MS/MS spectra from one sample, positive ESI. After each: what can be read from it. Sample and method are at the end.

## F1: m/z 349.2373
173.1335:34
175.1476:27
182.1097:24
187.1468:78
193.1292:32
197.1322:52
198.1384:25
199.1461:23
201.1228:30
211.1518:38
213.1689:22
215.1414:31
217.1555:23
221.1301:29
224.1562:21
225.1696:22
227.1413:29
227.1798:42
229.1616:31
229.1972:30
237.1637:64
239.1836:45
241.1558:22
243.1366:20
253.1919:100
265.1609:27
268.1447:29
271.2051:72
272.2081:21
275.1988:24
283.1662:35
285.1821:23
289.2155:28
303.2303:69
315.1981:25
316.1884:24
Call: Composition C21H33O4+; not identified further. Much of the strong signal is not assigned to this ion. RT 5.4 min.

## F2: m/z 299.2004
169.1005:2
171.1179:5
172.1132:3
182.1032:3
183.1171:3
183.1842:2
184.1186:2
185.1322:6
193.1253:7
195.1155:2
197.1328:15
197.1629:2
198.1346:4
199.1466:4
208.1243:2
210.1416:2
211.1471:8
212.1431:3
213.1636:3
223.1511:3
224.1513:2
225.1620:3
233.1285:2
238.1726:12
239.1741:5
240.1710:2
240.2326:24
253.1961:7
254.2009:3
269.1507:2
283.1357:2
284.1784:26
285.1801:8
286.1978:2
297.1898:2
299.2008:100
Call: Composition C20H27O2+; not identified further. A better scan would help confirm this. RT 5.5 min.

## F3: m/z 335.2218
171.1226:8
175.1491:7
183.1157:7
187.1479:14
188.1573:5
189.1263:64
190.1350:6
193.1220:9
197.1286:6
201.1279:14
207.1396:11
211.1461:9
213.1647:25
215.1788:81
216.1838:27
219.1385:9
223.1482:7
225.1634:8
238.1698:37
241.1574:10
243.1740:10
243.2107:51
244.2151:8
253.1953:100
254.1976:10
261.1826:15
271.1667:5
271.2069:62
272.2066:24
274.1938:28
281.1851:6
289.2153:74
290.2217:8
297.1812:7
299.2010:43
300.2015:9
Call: Likely formula C20H30O4 ([M+H]+, ion C20H31O4+). RT 5.5 min.
Fragment ions: 299.2010 C20H27O2+ | 289.2153 C19H29O2+ | 274.1938 C18H26O2+• | 253.1953 C19H25+ | 243.2107 C18H27+ | 243.1740 C17H23O+ | 241.1574 C17H21O+ | 225.1634 C17H21+ | 223.1482 C17H19+ | 219.1385 C14H19O2+ | 215.1788 C16H23+ | 201.1279 C14H17O+ | 193.1220 C12H17O2+ | 189.1263 C13H17O+ | 187.1479 C14H19+ | 183.1157 C14H15+

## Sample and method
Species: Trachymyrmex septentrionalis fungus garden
Mass spectrometer: maXis
Sample metadata: method: C18 reversed phase, ESI, maXis Q-TOF; extract: dichloromethane/methanol; material: fungus garden
Title: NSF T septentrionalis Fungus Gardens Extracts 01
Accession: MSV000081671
